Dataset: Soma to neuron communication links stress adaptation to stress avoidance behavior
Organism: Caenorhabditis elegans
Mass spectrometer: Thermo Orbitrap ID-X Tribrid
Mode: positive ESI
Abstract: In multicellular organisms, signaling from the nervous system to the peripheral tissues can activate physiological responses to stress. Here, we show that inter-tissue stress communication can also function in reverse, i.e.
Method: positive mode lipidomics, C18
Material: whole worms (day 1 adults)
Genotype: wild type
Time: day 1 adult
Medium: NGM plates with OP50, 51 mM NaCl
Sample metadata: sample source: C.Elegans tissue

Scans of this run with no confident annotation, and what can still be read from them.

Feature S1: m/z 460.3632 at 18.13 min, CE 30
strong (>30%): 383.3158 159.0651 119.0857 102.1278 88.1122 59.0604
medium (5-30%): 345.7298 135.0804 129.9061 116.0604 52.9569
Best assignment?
Best ion formula, uncertain: C25H50NO6+. The spectrum may be mixed.
Annotated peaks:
- m/z 383.3158 C23H43O4+
- m/z 159.0651 C7H11O4+
- m/z 135.0804 C9H11O+
- m/z 119.0857 C9H11+

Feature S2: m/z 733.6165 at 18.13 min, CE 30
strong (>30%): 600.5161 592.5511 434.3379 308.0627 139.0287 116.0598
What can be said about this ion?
Best ion formula, uncertain: C45H82NO6+. The selected precursor is its M+1 isotope peak.

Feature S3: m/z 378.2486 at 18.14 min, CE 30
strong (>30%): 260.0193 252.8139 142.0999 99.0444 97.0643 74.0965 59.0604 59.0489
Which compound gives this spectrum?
Best ion formula, uncertain: C18H36NO7+. The spectrum may be mixed.
Annotated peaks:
- m/z 99.0444 C5H7O2+
- m/z 97.0643 C6H9O+
- m/z 74.0965 C4H12N+
- m/z 59.0489 C3H7O+

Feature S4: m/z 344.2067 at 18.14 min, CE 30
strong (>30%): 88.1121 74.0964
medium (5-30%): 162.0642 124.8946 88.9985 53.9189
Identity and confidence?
Best ion formula, uncertain: C17H30NO6+. Another ion of the same compound would help confirm this. The spectrum may be mixed.
Annotated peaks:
- m/z 88.1121 C5H14N+
- m/z 74.0964 C4H12N+

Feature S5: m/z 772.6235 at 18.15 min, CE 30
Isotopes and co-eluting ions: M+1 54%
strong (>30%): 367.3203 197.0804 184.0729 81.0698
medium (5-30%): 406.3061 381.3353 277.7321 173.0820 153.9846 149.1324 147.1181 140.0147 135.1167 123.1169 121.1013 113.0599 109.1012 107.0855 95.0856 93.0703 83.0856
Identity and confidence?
Best ion formula, uncertain: C44H87NO7P+. A better scan would help confirm this.
Annotated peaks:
- m/z 406.3061 C21H45NO4P+
- m/z 381.3353 C24H45O3+
- m/z 367.3203 C23H43O3+
- m/z 197.0804 C10H13O4+
- m/z 184.0729 C5H15NO4P+
- m/z 149.1324 C11H17+
- m/z 135.1167 C10H15+
- m/z 123.1169 C9H15+
- m/z 121.1013 C9H13+
- m/z 113.0599 C6H9O2+
- m/z 109.1012 C8H13+
- m/z 107.0855 C8H11+
- m/z 95.0856 C7H11+
- m/z 93.0703 C7H9+
- m/z 83.0856 C6H11+
- m/z 81.0698 C6H9+

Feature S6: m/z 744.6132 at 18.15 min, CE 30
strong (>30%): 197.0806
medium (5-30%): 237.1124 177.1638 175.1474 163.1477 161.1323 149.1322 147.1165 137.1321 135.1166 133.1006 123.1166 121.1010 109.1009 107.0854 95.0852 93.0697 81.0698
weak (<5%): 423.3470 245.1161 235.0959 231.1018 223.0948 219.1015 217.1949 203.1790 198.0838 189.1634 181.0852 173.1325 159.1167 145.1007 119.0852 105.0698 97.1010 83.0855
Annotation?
Ion C46H82NO6+, likely [M+NH4]+ of C46H78O6; structure open. The spectrum may be mixed.
Annotated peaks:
- m/z 237.1124 C13H17O4+
- m/z 231.1018 C14H15O3+
- m/z 219.1015 C13H15O3+
- m/z 203.1790 C15H23+
- m/z 197.0806 C10H13O4+
- m/z 181.0852 C10H13O3+
- m/z 177.1638 C13H21+
- m/z 175.1474 C13H19+
- m/z 163.1477 C12H19+
- m/z 161.1323 C12H17+
- m/z 149.1322 C11H17+
- m/z 147.1165 C11H15+
- m/z 137.1321 C10H17+
- m/z 135.1166 C10H15+
- m/z 133.1006 C10H13+
- m/z 123.1166 C9H15+
- m/z 121.1010 C9H13+
- m/z 119.0852 C9H11+
- m/z 109.1009 C8H13+
- m/z 107.0854 C8H11+
- m/z 95.0852 C7H11+
- m/z 93.0697 C7H9+
- m/z 81.0698 C6H9+

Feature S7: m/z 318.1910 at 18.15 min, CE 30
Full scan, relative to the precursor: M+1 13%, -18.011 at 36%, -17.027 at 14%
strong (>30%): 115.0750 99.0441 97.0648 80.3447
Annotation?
The ion is C15H28NO6+.
Annotated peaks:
- m/z 115.0750 C6H11O2+
- m/z 99.0441 C5H7O2+
- m/z 97.0648 C6H9O+

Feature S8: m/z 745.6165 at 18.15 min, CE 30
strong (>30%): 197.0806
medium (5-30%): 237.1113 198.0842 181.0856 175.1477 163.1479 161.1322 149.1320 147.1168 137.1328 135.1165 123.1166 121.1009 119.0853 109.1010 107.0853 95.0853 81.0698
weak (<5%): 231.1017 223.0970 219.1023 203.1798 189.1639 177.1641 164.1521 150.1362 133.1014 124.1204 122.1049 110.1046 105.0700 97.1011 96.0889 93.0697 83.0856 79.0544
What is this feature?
Ion C46H82NO6+, likely [M+NH4]+ of C46H78O6; structure open. The selected precursor is its M+1 isotope peak. The spectrum may be mixed.

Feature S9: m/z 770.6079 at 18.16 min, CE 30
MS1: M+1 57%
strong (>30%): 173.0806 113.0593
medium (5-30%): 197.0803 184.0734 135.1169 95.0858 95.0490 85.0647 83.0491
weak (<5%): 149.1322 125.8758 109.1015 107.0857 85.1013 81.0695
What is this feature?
Small ions: 173.0806 C8H13O4+, 135.1169 C10H15+, 113.0593 C6H9O2+, 95.0490 C6H7O+, 85.0647 C5H9O+, 83.0491 C5H7O+.

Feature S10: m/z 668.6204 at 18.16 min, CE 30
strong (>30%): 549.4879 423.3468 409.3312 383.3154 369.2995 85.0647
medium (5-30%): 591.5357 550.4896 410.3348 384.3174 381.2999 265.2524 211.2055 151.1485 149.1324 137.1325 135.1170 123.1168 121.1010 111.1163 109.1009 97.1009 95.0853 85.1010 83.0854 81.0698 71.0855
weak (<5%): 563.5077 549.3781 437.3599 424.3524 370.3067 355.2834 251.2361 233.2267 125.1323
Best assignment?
Best ion formula, uncertain: C41H82NO5+. The spectrum may be mixed.
Annotated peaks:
- m/z 383.3154 C23H43O4+
- m/z 369.2995 C22H41O4+
- m/z 265.2524 C18H33O+
- m/z 251.2361 C17H31O+
- m/z 233.2267 C17H29+
- m/z 211.2055 C14H27O+
- m/z 151.1485 C11H19+
- m/z 149.1324 C11H17+
- m/z 137.1325 C10H17+
- m/z 135.1170 C10H15+
- m/z 123.1168 C9H15+
- m/z 121.1010 C9H13+
- m/z 111.1163 C8H15+
- m/z 109.1009 C8H13+
- m/z 97.1009 C7H13+
- m/z 95.0853 C7H11+
- m/z 85.1010 C6H13+
- m/z 85.0647 C5H9O+
- m/z 83.0854 C6H11+
- m/z 81.0698 C6H9+
- m/z 71.0855 C5H11+

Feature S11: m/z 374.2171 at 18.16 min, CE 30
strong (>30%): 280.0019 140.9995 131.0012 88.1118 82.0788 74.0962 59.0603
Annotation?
Best ion formula, uncertain: C18H32NO7+. A better scan would help confirm this. The spectrum may be mixed.

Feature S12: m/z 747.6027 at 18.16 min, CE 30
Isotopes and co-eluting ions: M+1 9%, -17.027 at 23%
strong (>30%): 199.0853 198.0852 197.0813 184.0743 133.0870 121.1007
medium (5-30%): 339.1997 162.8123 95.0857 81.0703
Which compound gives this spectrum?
Small ions: 121.1007 C9H13+, 95.0857 C7H11+.

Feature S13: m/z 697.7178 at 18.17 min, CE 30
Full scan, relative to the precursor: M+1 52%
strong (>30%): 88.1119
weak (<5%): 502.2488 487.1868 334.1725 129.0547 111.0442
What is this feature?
Candidate ion formulas, none certain: C44H93N2O3+ (score 0.89, explains 74%). Assuming C44H93N2O3+: main product ions: 129.0547 C6H9O3+, 111.0442 C6H7O2+, 88.1119 C5H14N+.

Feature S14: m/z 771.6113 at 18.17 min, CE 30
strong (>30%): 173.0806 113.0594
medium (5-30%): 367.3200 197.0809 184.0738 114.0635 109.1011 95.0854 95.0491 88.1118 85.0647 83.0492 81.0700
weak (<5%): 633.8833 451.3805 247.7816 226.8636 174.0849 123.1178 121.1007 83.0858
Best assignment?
Best ion formula, uncertain: C46H84NaO7+. The spectrum may be mixed.
Annotated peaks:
- m/z 367.3200 C23H43O3+
- m/z 197.0809 C10H13O4+
- m/z 173.0806 C8H13O4+
- m/z 121.1007 C9H13+
- m/z 113.0594 C6H9O2+
- m/z 109.1011 C8H13+
- m/z 95.0854 C7H11+
- m/z 95.0491 C6H7O+
- m/z 85.0647 C5H9O+
- m/z 83.0492 C5H7O+
- m/z 81.0700 C6H9+

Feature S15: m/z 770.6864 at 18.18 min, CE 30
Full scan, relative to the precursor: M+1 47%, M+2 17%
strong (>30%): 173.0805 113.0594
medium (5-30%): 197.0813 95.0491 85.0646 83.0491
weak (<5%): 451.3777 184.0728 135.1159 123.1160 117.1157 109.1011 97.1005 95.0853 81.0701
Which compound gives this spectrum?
Ion C46H92NO7+, likely [M+NH4]+ of C46H88O7; structure open.
Annotated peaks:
- m/z 197.0813 C10H13O4+
- m/z 173.0805 C8H13O4+
- m/z 113.0594 C6H9O2+
- m/z 95.0491 C6H7O+
- m/z 85.0646 C5H9O+
- m/z 83.0491 C5H7O+

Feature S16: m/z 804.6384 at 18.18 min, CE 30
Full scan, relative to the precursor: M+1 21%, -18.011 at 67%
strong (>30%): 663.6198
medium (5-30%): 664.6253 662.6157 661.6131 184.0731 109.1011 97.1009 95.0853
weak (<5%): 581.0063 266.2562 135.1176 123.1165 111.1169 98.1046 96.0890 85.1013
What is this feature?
Precursor loses C2H8NO4P to 663.6198. Small ions: 109.1011 C8H13+, 97.1009 C7H13+, 95.0853 C7H11+.
